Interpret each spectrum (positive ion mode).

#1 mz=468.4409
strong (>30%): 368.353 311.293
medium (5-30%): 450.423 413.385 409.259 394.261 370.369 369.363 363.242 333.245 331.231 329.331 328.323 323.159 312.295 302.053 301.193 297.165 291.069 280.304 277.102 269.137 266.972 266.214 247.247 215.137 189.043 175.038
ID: The ion is C29H58NO3+. A better scan would help confirm this. Elutes at 8.1 min.

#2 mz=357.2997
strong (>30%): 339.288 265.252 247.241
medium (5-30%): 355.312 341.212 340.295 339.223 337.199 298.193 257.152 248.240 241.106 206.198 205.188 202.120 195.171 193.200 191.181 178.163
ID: Ion C21H41O4+, likely [M+H]+ of C21H40O4; structure open. Elutes at 8.1 min.

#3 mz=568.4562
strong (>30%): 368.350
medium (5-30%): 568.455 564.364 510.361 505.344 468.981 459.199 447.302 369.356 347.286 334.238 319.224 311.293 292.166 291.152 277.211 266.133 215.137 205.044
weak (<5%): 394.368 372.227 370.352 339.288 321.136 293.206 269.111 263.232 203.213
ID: Best ion formula, uncertain: C33H62NO6+. Elutes at 8.2 min.

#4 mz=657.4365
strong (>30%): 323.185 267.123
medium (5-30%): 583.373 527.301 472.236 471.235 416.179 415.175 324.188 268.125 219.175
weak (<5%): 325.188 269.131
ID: [M+H]+ of C39H60O8; best candidate, uncertain: CC(C)(C)c1cc(CCC(=O)OCC(CO)(CO)COC(=O)CCc2cc(C(C)(C)C)c(O)c(C(C)(C)C)c2)cc(C(C)(C)C)c1O. Class: Benzene and substituted derivatives. Elutes at 8.2 min.
Candidates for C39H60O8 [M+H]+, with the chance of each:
  CC(C)(C)c1cc(CCC(=O)OCC(CO)(CO)COC(=O)CCc2cc(C(C)(C)C)c(O)c(C(C)(C)C)c2)cc(C(C)(C)C)c1O: 62%
  CC(C)(C)c1cc(CCC(=O)OCC(C)(COC(=O)CCc2cc(C(C)(C)C)c(O)c(C(C)(C)C)c2)C(O)O)cc(C(C)(C)C)c1O: 7%
  not listed: 31%

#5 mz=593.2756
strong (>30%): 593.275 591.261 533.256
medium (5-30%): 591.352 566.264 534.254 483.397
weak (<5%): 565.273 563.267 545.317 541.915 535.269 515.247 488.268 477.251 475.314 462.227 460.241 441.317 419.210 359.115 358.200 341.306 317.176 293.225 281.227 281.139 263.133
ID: Best ion formula, uncertain: C35H37N4O5+. A better scan would help confirm this. Elutes at 8.5 min.

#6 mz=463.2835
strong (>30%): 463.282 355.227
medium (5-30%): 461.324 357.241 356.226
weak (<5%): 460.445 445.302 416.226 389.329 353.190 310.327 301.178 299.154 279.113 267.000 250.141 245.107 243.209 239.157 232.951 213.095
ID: Best ion formula, uncertain: C28H40NaO4+. A better scan would help confirm this. Elutes at 8.5 min.
Candidates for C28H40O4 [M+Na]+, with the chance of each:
  Jiangxienone, CC(C)C(C)C=CC(C)C1CCC2C(=CC(=O)OC3(C)CCC=CC3=O)C(=O)CCC21C: 13%
  not listed: 87%

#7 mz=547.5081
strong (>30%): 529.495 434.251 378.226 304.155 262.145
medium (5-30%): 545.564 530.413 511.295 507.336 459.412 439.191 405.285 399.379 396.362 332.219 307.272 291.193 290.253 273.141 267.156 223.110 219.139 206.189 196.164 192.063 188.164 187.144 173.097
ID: Best ion formula, uncertain: C36H67O3+. Much of the strong signal is not assigned to this ion. Elutes at 8.6 min.

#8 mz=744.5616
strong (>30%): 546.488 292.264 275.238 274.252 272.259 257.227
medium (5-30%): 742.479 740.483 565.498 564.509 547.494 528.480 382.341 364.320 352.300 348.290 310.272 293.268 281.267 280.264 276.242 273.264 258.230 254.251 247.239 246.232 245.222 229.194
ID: Probably HexCer 35:2;O4, C41H77NO10, as [M+H]+. Elutes at 8.7 min.

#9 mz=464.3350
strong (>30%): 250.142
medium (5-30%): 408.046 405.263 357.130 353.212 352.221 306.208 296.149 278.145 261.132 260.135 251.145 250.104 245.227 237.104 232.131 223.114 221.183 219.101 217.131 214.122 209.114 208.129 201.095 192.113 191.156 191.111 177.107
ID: Best ion formula, uncertain: C27H46NO5+. A better scan would help confirm this. Elutes at 8.7 min.

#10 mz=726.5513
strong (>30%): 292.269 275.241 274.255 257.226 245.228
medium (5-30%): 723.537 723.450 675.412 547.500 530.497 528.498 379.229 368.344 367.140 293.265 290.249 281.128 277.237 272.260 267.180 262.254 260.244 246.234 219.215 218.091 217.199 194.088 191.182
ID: Best ion formula, uncertain: C41H76NO9+. Elutes at 8.7 min.

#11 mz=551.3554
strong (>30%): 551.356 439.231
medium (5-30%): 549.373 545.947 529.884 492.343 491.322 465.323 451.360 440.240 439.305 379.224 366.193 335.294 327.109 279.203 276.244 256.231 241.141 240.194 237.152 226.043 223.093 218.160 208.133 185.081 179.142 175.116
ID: Best ion formula, uncertain: C29H52NaO8+. A better scan would help confirm this. Elutes at 8.9 min.

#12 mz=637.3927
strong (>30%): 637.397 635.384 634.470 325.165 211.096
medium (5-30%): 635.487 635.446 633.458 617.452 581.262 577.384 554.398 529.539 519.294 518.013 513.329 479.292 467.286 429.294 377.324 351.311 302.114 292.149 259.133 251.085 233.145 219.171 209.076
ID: Best ion formula, uncertain: C35H57O10+. Elutes at 8.9 min.

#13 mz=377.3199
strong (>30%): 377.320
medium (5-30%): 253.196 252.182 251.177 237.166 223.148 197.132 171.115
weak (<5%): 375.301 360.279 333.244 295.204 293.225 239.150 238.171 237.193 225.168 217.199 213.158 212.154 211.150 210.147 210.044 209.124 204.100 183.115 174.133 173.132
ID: Best ion formula, uncertain: C28H41+. Elutes at 8.9 min.

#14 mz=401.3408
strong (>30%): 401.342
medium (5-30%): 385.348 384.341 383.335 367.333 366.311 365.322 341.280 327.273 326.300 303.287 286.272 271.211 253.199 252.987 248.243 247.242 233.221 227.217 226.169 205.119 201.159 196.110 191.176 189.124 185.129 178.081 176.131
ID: Ion C27H45O2+, likely [M+H]+ of C27H44O2; structure open. Elutes at 9.0 min.

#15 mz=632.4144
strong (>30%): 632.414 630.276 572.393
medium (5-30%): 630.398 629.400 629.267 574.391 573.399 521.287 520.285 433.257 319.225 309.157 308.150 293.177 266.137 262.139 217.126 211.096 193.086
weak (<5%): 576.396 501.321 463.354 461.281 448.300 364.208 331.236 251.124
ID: Best ion formula, uncertain: C36H58NO8+. A better scan would help confirm this. Elutes at 9.0 min.

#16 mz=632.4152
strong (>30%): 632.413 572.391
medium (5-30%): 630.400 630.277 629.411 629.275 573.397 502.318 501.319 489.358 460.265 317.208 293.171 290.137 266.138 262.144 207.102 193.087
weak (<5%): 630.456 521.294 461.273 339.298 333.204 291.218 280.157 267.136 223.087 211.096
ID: Best ion formula, uncertain: C36H58NO8+. A better scan would help confirm this. Elutes at 9.0 min.

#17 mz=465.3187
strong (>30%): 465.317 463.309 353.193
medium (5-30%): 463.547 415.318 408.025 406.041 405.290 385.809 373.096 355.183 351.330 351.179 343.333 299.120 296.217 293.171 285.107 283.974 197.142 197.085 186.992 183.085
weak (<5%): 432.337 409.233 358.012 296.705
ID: Best ion formula, uncertain: C25H46NaO6+. A better scan would help confirm this. Elutes at 9.0 min.

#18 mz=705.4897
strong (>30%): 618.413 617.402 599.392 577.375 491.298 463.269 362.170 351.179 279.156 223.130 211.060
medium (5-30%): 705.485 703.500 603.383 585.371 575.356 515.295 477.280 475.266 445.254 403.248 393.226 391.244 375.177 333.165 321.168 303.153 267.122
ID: No confident match or formula. Elutes at 9.0 min.

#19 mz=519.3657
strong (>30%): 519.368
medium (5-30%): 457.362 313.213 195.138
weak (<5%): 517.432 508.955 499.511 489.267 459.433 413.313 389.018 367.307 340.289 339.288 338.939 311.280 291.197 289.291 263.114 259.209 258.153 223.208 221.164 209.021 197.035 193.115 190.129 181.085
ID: Best ion formula, uncertain: C29H52NaO6+. This ion alone may not settle the call. Elutes at 9.1 min.

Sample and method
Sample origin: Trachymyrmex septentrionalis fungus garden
Mass spectrometer: maXis
Sample: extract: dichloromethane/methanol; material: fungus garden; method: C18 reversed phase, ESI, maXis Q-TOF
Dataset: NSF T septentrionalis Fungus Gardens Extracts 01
